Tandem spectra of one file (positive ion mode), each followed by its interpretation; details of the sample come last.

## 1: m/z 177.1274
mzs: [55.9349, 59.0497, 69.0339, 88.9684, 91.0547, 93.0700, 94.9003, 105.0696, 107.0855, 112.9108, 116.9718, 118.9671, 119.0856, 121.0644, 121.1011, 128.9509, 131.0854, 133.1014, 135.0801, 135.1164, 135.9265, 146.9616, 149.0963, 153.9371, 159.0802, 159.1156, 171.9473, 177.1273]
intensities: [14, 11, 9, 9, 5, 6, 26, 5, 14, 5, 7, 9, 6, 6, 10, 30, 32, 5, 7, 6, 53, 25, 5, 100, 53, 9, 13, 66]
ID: Ion C12H17O+, likely [M+H]+ of C12H16O; structure open. Much of the strong signal is not assigned to this ion. Retention time: 455 s.

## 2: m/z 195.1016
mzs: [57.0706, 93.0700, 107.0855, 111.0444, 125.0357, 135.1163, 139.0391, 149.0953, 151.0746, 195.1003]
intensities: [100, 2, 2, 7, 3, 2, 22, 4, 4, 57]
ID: Neutral losses: C4H8 to 139.0391. Small ions: 139.0391 C7H7O3+, 111.0444 C6H7O2+. Formula: undetermined. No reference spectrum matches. Retention time: 459 s.

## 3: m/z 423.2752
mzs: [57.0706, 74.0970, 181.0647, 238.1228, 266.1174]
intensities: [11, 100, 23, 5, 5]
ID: Candidate ion formulas, none certain: C25H35N4O2+ (score 0.65, explains 85%). Top candidate: [M+H]+ of C25H34N4O2. Under C25H35N4O2+: fragments: 266.1174 C17H16NO2+, 238.1228 C16H16NO+, 181.0647 C13H9O+, 74.0970 C4H12N+, 57.0706 C4H9+. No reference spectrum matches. Retention time: 459 s.

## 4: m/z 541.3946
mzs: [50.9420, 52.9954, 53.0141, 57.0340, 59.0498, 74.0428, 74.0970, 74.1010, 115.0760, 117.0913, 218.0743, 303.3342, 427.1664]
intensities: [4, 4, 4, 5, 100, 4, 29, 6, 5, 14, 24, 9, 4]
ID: Likely PPG (9), CC(O)COC(C)COC(C)COC(C)COC(C)COC(C)COC(C)COC(C)COC(C)CO (C27H56O10, [M+H]+). Class: Organooxygen compounds. A better scan would help confirm this. Retention time: 460 s.
Assigned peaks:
- 57.0340 C3H5O+
- 59.0498 C3H7O+
- 115.0760 C6H11O2+
- 117.0913 C6H13O2+
Possible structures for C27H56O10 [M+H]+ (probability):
- PPG (9), CC(O)COC(C)COC(C)COC(C)COC(C)COC(C)COC(C)COC(C)COC(C)CO 0.87
- something else 0.13

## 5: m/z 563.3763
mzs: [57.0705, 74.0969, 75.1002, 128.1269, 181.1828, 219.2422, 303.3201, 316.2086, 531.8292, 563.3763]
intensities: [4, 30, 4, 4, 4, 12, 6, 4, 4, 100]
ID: Composition C27H56NaO10+; not identified further. Another ion of the same compound would help confirm this. Retention time: 460 s.

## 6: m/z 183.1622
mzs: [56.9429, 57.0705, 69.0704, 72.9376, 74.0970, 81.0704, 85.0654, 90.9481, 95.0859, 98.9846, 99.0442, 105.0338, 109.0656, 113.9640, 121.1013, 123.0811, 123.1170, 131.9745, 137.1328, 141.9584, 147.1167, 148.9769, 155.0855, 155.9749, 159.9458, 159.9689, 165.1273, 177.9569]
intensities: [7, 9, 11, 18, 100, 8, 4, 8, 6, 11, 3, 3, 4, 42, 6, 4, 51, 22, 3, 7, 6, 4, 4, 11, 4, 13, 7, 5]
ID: Small ions: 123.1170 C9H15+, 74.0970 C4H12N+. Formula: undetermined. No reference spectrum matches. Retention time: 463 s.

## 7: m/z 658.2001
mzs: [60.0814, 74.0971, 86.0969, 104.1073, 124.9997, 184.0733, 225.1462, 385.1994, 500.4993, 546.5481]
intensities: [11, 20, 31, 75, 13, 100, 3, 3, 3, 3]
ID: Small ions: 104.1073 C5H14NO+, 86.0969 C5H12N+, 60.0814 C3H10N+. Formula: undetermined. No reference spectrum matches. Retention time: 464 s.

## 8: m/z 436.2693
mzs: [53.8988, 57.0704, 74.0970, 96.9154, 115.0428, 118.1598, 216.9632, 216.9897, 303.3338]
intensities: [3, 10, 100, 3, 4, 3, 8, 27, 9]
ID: Tentative composition C24H38NO6+. A better scan would help confirm this. Retention time: 465 s.
Assigned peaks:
- 57.0704 C4H9+
- 74.0970 C4H12N+

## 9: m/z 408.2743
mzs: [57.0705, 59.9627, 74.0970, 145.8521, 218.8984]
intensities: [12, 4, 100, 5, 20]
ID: Tentative composition C23H38NO5+. Retention time: 465 s.
Assigned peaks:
- 57.0705 C4H9+
- 74.0970 C4H12N+
Possible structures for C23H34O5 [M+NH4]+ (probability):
- Mevastatin, CCC(C)C(=O)OC1CCC=C2C=CC(C)C(CCC3CC(O)CC(=O)O3)C21 0.14
- something else 0.86

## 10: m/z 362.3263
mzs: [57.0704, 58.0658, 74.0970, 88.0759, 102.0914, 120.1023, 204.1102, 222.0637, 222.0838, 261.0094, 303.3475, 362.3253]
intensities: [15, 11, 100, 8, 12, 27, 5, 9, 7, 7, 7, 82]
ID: Small ions: 120.1023 C5H14NO2+, 102.0914 C5H12NO+, 88.0759 C4H10NO+, 74.0970 C4H12N+, 57.0704 C4H9+. Candidate ion formulas, none certain: C20H44NO4+ (score 0.83, explains 61%). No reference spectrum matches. Retention time: 466 s.

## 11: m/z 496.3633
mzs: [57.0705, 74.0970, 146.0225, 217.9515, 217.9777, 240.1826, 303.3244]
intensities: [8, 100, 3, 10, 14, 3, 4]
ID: Small ions: 74.0970 C4H12N+, 57.0705 C4H9+. Formula: undetermined. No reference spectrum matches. Retention time: 468 s.

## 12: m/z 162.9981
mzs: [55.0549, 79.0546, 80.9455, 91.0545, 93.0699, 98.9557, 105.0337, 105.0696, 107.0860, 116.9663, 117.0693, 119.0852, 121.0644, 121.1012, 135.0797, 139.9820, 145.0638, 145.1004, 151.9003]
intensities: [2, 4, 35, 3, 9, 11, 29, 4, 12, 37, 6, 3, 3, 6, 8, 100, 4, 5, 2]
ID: Likely inorganic or metal-containing ion. A better scan would help confirm this. Retention time: 468 s.

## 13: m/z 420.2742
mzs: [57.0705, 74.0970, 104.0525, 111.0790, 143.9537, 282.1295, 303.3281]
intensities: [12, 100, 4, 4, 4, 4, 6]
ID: Tentative composition C24H38NO5+. Another ion of the same compound would help confirm this. Retention time: 470 s.
Assigned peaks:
- 57.0705 C4H9+
- 74.0970 C4H12N+

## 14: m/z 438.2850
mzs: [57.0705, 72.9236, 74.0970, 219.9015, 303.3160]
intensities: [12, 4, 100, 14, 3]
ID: Tentative composition C24H40NO6+. A better scan would help confirm this. Retention time: 471 s.
Assigned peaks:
- 57.0705 C4H9+
- 74.0970 C4H12N+

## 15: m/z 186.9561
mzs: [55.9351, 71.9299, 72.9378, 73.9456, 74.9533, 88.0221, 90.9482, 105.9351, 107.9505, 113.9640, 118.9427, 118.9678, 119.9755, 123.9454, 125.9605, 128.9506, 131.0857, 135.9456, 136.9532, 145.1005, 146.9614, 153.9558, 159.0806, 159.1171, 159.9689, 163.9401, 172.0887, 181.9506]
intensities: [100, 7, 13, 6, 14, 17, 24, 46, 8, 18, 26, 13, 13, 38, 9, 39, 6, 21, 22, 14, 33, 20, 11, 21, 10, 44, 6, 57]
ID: Likely inorganic or metal-containing ion. Retention time: 472 s.

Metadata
Source given for the study: environmental samples
Acquired on: Q Exactive
Sample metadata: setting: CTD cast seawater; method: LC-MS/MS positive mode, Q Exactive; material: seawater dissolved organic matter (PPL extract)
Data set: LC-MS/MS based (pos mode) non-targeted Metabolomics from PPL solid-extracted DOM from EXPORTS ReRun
